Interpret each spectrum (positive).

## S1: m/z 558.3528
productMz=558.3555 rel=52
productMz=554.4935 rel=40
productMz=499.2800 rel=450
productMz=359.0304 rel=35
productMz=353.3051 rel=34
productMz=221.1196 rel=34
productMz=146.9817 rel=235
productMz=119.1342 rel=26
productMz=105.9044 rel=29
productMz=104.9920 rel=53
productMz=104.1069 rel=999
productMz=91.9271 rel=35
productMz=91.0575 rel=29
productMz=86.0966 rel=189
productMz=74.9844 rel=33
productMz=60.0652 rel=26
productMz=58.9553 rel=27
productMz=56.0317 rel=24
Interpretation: A weak lead: LPC 19:1, C27H54NO7P, [M+Na]+. tR 7.5 min.
Peak formulas, by exact mass: 86.0966 = C5H12N+; 104.1069 = C5H14NO+; 146.9817 = C2H5NaO4P+; 499.2800 = C24H45NaO7P+ (loss of C3H9N); 558.3555 = C27H54NNaO7P+ precursor

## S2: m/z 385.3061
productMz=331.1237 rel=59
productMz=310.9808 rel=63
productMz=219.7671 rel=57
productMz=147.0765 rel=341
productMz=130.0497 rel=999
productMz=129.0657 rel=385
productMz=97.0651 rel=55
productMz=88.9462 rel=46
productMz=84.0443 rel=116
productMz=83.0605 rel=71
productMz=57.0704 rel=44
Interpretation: Likely Gln-C16:0, CCCCCCCCCCCCCCCC(=O)NC(CCC(N)=O)C(=O)O or a close isomer (C21H40N2O4, [M+H]+). tR 7.5 min.
Ranked candidates for C21H40N2O4 [M+H]+: Gln-C16:0, CCCCCCCCCCCCCCCC(=O)NC(CCC(N)=O)C(=O)O: 87%; not listed: 13%
Peak formulas, by exact mass: 57.0704 = C4H9+; 83.0605 = C4H7N2+; 84.0443 = C4H6NO+; 97.0651 = C6H9O+; 129.0657 = C5H9N2O2+; 130.0497 = C5H8NO3+; 147.0765 = C5H11N2O3+

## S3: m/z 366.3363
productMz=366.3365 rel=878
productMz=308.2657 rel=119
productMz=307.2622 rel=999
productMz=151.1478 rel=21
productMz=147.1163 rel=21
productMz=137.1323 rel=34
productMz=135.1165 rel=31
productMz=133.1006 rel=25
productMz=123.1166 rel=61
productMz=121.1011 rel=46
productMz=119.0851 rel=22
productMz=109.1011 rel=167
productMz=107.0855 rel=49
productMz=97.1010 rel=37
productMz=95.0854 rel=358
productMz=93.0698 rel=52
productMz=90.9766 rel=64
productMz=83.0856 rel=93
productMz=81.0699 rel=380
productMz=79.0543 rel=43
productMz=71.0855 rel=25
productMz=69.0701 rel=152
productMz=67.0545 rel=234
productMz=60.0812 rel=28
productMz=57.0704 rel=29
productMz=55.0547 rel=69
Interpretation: A weak lead: FA 18:2 ester of choline, C23H44NO2, [M]+. tR 7.6 min.
Peak formulas, by exact mass: 55.0547 = C4H7+; 67.0545 = C5H7+; 69.0701 = C5H9+; 79.0543 = C6H7+; 81.0699 = C6H9+; 83.0856 = C6H11+; 93.0698 = C7H9+; 95.0854 = C7H11+; 107.0855 = C8H11+; 109.1011 = C8H13+; 121.1011 = C9H13+; 123.1166 = C9H15+; 307.2622 = C20H35O2+ (loss of C3H9N); 366.3365 = C23H44NO2+ precursor

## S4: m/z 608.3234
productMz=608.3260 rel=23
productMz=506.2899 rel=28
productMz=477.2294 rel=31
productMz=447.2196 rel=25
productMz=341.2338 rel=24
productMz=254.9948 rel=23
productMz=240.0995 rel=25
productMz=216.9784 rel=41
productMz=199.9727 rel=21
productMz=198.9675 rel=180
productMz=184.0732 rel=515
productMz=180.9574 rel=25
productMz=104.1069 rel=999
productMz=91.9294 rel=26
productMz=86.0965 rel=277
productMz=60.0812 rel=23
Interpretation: By mass alone: 104.1069 C5H14NO+, 86.0965 C5H12N+. Commonly read as 104.1069 (choline), though other structures fit. tR 7.6 min.

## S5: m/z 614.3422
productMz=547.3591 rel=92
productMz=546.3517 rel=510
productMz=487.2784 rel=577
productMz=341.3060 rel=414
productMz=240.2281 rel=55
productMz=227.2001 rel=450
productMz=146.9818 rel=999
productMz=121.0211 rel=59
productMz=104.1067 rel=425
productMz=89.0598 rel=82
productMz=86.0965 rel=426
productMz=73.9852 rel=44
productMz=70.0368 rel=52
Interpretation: Tentative composition C29H54NNaO9P+. This ion alone may not settle the call. tR 7.6 min.
Peak formulas, by exact mass: 86.0965 = C5H12N+; 89.0598 = C4H9O2+; 104.1067 = C5H14NO+; 146.9818 = C2H5NaO4P+; 227.2001 = C14H27O2+; 341.3060 = C21H41O3+; 487.2784 = C23H45NaO7P+

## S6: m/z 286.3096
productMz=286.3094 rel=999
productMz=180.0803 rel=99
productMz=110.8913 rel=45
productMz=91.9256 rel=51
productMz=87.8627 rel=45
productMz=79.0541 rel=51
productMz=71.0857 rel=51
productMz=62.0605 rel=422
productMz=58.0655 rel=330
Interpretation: Tentative composition C18H40NO+. tR 7.6 min.
Ranked candidates: 3-ethyl-N,N,7,11-tetramethyldodecan-1-amine oxide, CCC(CCCC(C)CCCC(C)C)CC[N+](C)(C)[O-] as [M+H]+: 8%; N,N,4,8,12-pentamethyltridecan-1-amine oxide, CC(C)CCCC(C)CCCC(C)CCC[N+](C)(C)[O-] as [M+H]+: 4%; (3-ethyl-7,11-dimethyldodecyl)-hydroxy-dimethylazanium, CCC(CCCC(C)CCCC(C)C)CC[N+](C)(C)O as [M]+: 4%; not listed: 84%
Peak formulas, by exact mass: 58.0655 = C3H8N+; 62.0605 = C2H8NO+; 71.0857 = C5H11+; 286.3094 = C18H40NO+ precursor

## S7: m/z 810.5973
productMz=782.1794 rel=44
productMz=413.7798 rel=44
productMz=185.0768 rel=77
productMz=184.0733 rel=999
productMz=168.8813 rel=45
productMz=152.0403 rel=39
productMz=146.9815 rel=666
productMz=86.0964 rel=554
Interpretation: C46H85NO8P+; most likely C46H84NO8P as [M+H]+. No structure assigned. Class: Glycerophospholipids. A better scan would help confirm this. tR 7.6 min.
Peak formulas, by exact mass: 86.0964 = C5H12N+; 184.0733 = C5H15NO4P+

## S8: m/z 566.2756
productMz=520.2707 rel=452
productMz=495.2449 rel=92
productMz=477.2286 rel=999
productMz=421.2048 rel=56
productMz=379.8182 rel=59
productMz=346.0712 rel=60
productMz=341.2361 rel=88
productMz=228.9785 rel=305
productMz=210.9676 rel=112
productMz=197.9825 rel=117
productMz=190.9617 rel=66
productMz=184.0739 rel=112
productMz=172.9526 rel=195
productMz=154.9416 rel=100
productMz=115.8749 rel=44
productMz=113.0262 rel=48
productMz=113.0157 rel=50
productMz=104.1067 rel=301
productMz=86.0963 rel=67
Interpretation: Precursor loses CH2O2 to 520.2707. By mass alone: 104.1067 C5H14NO+, 86.0963 C5H12N+. Commonly read as 104.1067 (choline), though other structures fit. tR 7.6 min.

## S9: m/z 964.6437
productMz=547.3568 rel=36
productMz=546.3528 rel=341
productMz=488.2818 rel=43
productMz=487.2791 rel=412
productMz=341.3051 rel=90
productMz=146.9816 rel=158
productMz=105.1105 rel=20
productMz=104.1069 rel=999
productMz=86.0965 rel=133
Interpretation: By mass alone: 104.1069 C5H14NO+, 86.0965 C5H12N+. Commonly read as 104.1069 (choline), though other structures fit. tR 7.6 min.

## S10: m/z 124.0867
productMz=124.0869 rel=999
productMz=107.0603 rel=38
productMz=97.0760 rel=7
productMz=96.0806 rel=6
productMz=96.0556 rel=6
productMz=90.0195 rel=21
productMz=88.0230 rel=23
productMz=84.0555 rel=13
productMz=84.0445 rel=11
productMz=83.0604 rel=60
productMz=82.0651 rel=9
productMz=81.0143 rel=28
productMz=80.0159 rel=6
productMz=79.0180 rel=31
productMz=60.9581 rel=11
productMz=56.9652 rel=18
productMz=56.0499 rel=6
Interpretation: The ion is C6H10N3+. tR 7.7 min.

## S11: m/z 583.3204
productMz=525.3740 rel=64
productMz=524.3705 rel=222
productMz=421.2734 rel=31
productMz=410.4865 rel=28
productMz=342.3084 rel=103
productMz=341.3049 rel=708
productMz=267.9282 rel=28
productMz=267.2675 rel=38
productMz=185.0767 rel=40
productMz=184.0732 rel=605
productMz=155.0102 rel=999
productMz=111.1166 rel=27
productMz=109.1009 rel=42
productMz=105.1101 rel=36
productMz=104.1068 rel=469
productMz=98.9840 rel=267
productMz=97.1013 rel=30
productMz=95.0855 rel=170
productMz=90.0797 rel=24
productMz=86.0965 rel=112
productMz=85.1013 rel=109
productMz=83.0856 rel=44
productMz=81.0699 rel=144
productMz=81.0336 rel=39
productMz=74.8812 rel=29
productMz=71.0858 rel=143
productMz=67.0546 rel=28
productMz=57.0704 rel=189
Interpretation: By mass alone: 104.1068 C5H14NO+, 95.0855 C7H11+, 86.0965 C5H12N+, 85.1013 C6H13+, 81.0699 C6H9+, 71.0858 C5H11+, 57.0704 C4H9+. Commonly read as 104.1068 (choline), though other structures fit. tR 7.7 min.

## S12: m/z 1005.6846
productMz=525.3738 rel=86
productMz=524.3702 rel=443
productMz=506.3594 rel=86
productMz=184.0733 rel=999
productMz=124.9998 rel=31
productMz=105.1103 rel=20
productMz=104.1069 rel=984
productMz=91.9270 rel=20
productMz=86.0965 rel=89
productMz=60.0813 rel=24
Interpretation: By mass alone: 104.1069 C5H14NO+, 86.0965 C5H12N+. Commonly read as 104.1069 (choline), though other structures fit. tR 7.7 min.

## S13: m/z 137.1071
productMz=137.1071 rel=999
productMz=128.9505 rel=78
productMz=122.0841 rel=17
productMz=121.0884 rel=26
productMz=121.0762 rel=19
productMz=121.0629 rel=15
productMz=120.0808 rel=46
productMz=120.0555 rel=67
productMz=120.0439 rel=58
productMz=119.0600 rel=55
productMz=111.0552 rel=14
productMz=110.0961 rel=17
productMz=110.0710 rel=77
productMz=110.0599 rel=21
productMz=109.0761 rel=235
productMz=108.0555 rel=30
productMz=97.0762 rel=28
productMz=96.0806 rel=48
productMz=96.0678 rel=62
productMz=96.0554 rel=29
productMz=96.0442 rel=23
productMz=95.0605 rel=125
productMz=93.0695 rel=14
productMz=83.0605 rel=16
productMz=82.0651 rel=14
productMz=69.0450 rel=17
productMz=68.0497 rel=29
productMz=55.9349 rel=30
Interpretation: C8H13N2+; most likely C8H12N2 as [M+H]+. No structure assigned. tR 7.7 min.
Ranked candidates for C8H12N2 [M+H]+: 2,3,5,6-Tetramethylpyrazine, Cc1nc(C)c(C)nc1C: 6%; 3,5-dimethyl-1-prop-2-enylpyrazole, C=CCn1nc(C)cc1C: 4%; 2-ethyl-3,5-dimethylpyrazine, CCc1ncc(C)nc1C: 3%; not listed: 87%
Peak formulas, by exact mass: 68.0497 = C4H6N+ (loss of C4H7N); 69.0450 = C3H5N2+ (loss of C5H8); 82.0651 = C5H8N+ (loss of C3H5N); 83.0605 = C4H7N2+ (loss of C4H6); 93.0695 = C7H9+ (loss of CH4N2); 95.0605 = C5H7N2+ (loss of C3H6); 96.0806 = C6H10N+ (loss of C2H3N); 97.0762 = C5H9N2+ (loss of C3H4); 109.0761 = C6H9N2+ (loss of C2H4); 110.0961 = C7H12N+ (loss of HCN); 120.0808 = C8H10N+ (loss of NH3); 121.0762 = C7H9N2+ (loss of CH4); 121.0884 = C8H11N+•; 137.1071 = C8H13N2+ precursor

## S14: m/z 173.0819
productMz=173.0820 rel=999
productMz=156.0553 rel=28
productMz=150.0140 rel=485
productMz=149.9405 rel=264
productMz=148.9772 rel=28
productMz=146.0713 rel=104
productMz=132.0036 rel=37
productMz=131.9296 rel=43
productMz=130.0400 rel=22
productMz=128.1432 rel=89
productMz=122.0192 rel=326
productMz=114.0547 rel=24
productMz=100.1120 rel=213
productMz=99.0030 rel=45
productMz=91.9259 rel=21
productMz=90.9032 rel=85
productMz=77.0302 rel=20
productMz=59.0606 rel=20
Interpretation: Precursor loses HCN to 146.0713. By mass alone: 156.0553 C9H6N3+, 146.0713 C8H8N3+. tR 7.7 min.

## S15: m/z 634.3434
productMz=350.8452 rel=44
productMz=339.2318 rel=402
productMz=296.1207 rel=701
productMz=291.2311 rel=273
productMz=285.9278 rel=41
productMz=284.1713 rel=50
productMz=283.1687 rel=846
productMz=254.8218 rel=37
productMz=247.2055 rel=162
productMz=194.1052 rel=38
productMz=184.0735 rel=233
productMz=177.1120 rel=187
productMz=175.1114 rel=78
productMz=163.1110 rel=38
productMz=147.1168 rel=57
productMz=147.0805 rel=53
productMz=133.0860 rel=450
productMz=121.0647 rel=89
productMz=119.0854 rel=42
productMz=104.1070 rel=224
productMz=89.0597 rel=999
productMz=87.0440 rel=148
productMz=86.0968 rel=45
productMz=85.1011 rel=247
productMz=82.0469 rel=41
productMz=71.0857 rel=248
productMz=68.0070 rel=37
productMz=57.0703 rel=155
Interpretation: Ranked ion formulas (unconfirmed): C30H52NO13+ (score 0.60, explains 100%). If C30H52NO13+: main product ions: 339.2318 C23H31O2+, 291.2311 C19H31O2+, 283.1687 C19H23O2+, 247.2055 C17H27O+, 177.1120 C8H17O4+, 175.1114 C12H15O+, 147.1168 C11H15+, 147.0805 C10H11O+, 133.0860 C6H13O3+, 121.0647 C8H9O+, 119.0854 C9H11+, 89.0597 C4H9O2+, 87.0440 C4H7O2+, 85.1011 C6H13+, 71.0857 C5H11+, 57.0703 C4H9+. tR 7.7 min.

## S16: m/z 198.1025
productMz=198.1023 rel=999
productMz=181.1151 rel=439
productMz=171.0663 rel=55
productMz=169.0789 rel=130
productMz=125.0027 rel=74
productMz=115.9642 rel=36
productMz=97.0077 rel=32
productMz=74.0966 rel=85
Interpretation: By mass alone: 74.0966 C4H12N+. tR 7.8 min.

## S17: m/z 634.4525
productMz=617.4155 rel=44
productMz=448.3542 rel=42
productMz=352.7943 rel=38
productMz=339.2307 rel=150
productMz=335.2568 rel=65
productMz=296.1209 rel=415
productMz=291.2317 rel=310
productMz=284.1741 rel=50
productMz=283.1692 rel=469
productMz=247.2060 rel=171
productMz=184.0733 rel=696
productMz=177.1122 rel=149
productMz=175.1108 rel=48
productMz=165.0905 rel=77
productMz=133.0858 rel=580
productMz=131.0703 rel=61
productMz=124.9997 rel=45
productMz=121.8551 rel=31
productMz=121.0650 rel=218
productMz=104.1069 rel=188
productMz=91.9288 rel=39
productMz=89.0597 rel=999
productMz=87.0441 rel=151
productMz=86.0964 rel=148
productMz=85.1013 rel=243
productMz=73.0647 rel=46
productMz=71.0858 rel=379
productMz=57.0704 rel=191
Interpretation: By mass alone: 133.0858 C6H13O3+, 131.0703 C6H11O3+, 121.0650 C8H9O+, 104.1069 C5H14NO+, 89.0597 C4H9O2+, 87.0441 C4H7O2+, 86.0964 C5H12N+, 85.1013 C6H13+, 71.0858 C5H11+, 57.0704 C4H9+. Commonly read as 133.0858 (polyethylene glycol unit), 104.1069 (choline), 89.0597 (polyethylene glycol unit), though other structures fit. tR 7.8 min.

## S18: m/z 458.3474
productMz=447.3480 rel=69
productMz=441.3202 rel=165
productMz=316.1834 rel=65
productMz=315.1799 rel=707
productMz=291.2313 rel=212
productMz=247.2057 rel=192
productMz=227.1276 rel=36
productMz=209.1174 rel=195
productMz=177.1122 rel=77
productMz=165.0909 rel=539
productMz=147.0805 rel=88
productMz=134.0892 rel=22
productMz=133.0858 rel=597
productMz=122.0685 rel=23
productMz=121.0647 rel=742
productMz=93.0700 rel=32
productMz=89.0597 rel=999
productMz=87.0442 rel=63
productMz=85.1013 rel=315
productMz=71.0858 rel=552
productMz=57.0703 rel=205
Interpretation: [M+NH4]+ of C25H44O6; a weak lead is CCCCCCCCCc1ccc(OCCOCCOCCOCCOCCO)cc1 or something close to it. tR 7.8 min.
Ranked candidates for C25H44O6 [M+NH4]+: CCCCCCC(C)(C)c1ccc(OCCOCCOCCOCCOCCO)cc1: 28%; CCCCCCCCCc1ccc(OCCOCCOCCOCCOCCO)cc1: 14%; not listed: 58%
Peak formulas, by exact mass: 57.0703 = C4H9+; 71.0858 = C5H11+; 85.1013 = C6H13+; 87.0442 = C4H7O2+; 121.0647 = C8H9O+; 147.0805 = C10H11O+; 165.0909 = C10H13O2+; 209.1174 = C12H17O3+; 247.2057 = C17H27O+; 315.1799 = C16H27O6+; 441.3202 = C25H45O6+ (loss of NH3)

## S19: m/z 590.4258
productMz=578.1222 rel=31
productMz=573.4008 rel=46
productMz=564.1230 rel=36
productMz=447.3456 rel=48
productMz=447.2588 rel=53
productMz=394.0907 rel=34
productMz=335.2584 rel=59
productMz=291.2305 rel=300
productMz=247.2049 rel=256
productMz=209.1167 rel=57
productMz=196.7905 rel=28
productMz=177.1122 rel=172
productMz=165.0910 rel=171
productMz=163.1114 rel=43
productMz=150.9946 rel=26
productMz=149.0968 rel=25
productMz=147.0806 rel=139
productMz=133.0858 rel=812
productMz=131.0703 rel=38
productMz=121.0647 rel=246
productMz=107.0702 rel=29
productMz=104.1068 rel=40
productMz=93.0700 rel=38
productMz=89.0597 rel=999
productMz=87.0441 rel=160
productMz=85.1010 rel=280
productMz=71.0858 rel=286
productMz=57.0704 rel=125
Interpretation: [M+NH4]+ of C31H56O9; a weak lead is CCCCCCCCCc1ccc(OCCOCCOCCOCCOCCOCCOCCOCCO)cc1 or something close to it. tR 7.8 min.
Ranked candidates for C31H56O9 [M+NH4]+: CCCCCCCCCc1ccc(OCCOCCOCCOCCOCCOCCOCCOCCO)cc1: 21%; CCCCCCC(C)(C)c1ccc(OCCOCCOCCOCCOCCOCCOCCOCCO)cc1: 20%; not listed: 59%
Peak formulas, by exact mass: 57.0704 = C4H9+; 71.0858 = C5H11+; 85.1010 = C6H13+; 87.0441 = C4H7O2+; 121.0647 = C8H9O+; 147.0806 = C10H11O+; 163.1114 = C11H15O+; 165.0910 = C10H13O2+; 209.1167 = C12H17O3+; 247.2049 = C17H27O+; 291.2305 = C19H31O2+; 447.2588 = C22H39O9+; 447.3456 = C28H47O4+; 573.4008 = C31H57O9+ (loss of NH3)

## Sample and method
Organism: Homo sapiens
Mass spectrometer: Q Exactive
Dose: dilution factor 1
Method: Kinetex 2.6 um C18
Material: serum (NIST SRM 1950)
Extract: 80% ethanol
Title: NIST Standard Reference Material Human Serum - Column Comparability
Keywords: GNPS, NIST, Serum, Chromatography
